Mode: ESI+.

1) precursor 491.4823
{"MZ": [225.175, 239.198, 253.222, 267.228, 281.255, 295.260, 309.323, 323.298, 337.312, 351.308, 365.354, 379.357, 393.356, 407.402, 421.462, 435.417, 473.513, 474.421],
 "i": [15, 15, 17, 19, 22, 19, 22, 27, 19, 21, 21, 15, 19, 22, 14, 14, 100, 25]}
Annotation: Tentative composition C33H63O2+. This scan alone may not settle the call. Some main peaks are unassigned, so the spectrum may be mixed. RT = 58.2 min

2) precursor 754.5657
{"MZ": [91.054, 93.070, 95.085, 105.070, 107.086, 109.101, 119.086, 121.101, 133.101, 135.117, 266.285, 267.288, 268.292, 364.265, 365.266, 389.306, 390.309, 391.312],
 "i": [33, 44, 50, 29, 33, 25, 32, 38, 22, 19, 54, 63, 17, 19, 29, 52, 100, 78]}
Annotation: Low-mass fragments fit 135.117 C10H15+, 133.101 C10H13+, 121.101 C9H13+, 119.086 C9H11+, 109.101 C8H13+, 107.086 C8H11+, 105.070 C8H9+, 95.085 C7H11+, 93.070 C7H9+, 91.054 C7H7+. Commonly read as 91.054 (benzyl or tropylium), though other structures fit. Formula: undetermined. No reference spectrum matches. RT = 57.6 min

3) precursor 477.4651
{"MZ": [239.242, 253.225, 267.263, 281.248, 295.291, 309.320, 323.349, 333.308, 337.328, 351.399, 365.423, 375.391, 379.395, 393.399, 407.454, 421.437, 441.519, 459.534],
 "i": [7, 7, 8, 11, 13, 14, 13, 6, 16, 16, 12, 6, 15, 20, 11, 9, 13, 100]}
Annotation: The ion is C32H61O2+. This scan alone may not settle the call. Some main peaks are unassigned, so the spectrum may be mixed. RT = 57.5 min

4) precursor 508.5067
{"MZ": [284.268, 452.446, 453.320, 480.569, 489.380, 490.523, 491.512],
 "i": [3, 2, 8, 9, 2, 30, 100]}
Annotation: Reads as inorganic or metal-containing ion. (p = 0.65). RT = 58.8 min

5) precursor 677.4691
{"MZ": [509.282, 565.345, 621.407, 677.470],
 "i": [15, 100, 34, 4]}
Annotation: Tentative composition C43H66O4P+. (p = 0.52). RT = 59.0 min.
Annotated peaks: 509.282 = C31H42O4P+; 565.345 = C35H50O4P+; 621.407 = C39H58O4P+ loss of C4H8; 677.470 = C43H66O4P+ precursor

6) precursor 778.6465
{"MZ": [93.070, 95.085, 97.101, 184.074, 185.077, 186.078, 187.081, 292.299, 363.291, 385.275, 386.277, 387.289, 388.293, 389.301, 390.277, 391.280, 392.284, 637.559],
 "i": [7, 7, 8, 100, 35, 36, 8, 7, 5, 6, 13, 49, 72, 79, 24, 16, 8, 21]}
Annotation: Low-mass fragments fit 97.101 C7H13+, 95.085 C7H11+, 93.070 C7H9+. Formula: undetermined. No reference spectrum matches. RT = 57.6 min

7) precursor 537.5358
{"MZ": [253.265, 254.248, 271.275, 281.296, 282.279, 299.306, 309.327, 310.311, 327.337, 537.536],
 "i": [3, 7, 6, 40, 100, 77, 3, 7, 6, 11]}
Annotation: [M+H]+ of C34H68N2O2; a weak lead is N-[2-(hexadecanoylamino)ethyl]hexadecanamide, CCCCCCCCCCCCCCCC(=O)NCCNC(=O)CCCCCCCCCCCCCCC or something close to it. (p = 0.57). RT = 57.9 min.
Annotated peaks: 254.248 = C16H32NO+; 271.275 = C16H35N2O+; 281.296 = C18H37N2+; 282.279 = C18H36NO+; 299.306 = C18H39N2O+; 310.311 = C20H40NO+; 327.337 = C20H43N2O+; 537.536 = C34H69N2O2+ precursor
Structure candidates for C34H68N2O2 [M+H]+, most likely first: N-[2-(hexadecanoylamino)ethyl]hexadecanamide, CCCCCCCCCCCCCCCC(=O)NCCNC(=O)CCCCCCCCCCCCCCC: 0.57; CCCCCCCCCCCCCCCCCC(=O)NCCNC(=O)CCCCCCCCCCCCC (in silico): 0.04; something else: 0.39

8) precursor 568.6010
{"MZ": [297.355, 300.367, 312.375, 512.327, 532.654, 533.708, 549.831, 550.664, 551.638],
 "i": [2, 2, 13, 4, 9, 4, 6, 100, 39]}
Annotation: Reads as inorganic or metal-containing ion. (p = 0.65). RT = 57.8 min

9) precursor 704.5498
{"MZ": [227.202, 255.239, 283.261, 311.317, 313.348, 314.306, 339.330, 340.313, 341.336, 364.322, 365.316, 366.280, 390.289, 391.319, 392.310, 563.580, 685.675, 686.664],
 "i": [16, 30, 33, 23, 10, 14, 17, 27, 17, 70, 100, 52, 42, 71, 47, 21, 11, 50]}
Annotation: Tentative composition C39H77NO7P+. The selected precursor is its M+2 isotope peak. RT = 57.9 min

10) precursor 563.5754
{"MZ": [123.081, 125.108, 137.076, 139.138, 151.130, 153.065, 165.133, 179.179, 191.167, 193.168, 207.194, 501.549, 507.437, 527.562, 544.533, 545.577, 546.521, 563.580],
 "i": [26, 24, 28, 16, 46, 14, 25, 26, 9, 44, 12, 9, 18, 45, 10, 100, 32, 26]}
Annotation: The ion is C38H75O2+. This scan alone may not settle the call. Some main peaks are unassigned, so the spectrum may be mixed. RT = 57.9 min

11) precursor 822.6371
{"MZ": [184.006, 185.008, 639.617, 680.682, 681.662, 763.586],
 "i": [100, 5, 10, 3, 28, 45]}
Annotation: Tentative composition C48H89NO7P+. This scan alone may not settle the call. RT = 57.6 min

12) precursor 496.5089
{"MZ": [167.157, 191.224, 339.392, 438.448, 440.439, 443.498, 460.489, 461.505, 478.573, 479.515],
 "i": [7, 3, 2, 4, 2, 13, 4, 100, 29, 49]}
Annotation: Tentative composition C32H66NO2+. This scan alone may not settle the call. Some main peaks are unassigned, so the spectrum may be mixed. RT = 58.2 min

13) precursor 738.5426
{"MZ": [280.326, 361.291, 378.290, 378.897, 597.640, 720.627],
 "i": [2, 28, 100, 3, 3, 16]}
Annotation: The ion is C42H77NO7P+. This scan alone may not settle the call. (p = 0.98). RT = 57.5 min

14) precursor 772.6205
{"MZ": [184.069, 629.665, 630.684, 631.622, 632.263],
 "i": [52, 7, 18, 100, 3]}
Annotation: Tentative composition C44H87NO7P+. RT = 58.9 min

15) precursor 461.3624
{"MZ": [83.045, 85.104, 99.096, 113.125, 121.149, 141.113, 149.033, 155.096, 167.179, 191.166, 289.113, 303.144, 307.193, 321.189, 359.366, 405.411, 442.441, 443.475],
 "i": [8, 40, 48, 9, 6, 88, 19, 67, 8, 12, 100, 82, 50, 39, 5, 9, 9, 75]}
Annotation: The ion is C29H49O4+. This scan alone may not settle the call. Some main peaks are unassigned, so the spectrum may be mixed. RT = 57.7 min

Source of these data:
Organism: Homo sapiens
Acquired on: LTQ Orbitrap Velos
Treatment: mock infection
Time: 24 h
Method: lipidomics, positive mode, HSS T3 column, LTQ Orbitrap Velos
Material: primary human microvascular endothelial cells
Extract: MPLEx chloroform phase (lipids)
Study: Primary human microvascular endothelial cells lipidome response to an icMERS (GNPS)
